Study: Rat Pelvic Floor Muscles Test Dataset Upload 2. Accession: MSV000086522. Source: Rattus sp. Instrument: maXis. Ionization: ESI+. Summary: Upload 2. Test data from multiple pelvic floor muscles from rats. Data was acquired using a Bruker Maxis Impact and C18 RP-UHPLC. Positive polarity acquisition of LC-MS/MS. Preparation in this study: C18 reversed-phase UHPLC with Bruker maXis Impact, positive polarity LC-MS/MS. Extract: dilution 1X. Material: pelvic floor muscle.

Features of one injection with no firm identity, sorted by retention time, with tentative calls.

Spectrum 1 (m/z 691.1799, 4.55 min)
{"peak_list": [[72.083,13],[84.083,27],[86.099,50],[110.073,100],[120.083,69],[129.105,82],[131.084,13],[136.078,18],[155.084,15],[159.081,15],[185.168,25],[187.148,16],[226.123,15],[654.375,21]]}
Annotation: By mass alone: 155.084 C12H11+.

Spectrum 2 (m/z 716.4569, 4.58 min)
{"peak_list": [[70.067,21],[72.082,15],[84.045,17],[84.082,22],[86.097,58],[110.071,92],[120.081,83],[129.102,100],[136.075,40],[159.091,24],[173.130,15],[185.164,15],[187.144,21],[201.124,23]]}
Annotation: No confident match or formula.

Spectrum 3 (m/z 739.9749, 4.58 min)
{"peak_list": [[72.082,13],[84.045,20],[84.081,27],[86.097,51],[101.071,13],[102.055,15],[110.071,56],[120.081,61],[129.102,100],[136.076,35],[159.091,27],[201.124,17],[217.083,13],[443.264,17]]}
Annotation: By mass alone: 101.071 C4H9N2O+.

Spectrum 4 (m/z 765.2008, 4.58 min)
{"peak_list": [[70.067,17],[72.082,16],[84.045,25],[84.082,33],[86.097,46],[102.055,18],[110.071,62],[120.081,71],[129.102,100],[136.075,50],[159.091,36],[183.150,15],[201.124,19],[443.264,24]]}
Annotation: No confident match or formula.

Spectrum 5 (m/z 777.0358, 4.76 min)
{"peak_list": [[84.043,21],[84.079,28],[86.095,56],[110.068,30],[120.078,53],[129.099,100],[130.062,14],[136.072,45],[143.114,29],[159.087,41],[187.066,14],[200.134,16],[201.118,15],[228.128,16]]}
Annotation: No confident match or formula.

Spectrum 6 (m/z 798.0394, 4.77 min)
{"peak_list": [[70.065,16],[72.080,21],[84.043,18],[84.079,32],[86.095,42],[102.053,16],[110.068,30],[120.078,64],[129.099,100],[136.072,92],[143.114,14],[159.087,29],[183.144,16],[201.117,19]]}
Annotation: By mass alone: 72.080 C4H10N+, 70.065 C4H8N+. Commonly read as 70.065 (proline immonium), though other structures fit.

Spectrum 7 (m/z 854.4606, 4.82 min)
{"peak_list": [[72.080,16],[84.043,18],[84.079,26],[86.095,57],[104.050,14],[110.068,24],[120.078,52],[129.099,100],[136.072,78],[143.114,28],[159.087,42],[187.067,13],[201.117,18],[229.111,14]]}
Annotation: By mass alone: 72.080 C4H10N+.

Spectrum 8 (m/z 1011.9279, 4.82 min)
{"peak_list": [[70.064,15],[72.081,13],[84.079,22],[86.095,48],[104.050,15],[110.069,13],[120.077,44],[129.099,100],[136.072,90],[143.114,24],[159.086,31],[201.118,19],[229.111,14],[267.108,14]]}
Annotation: By mass alone: 72.081 C4H10N+, 70.064 C4H8N+.
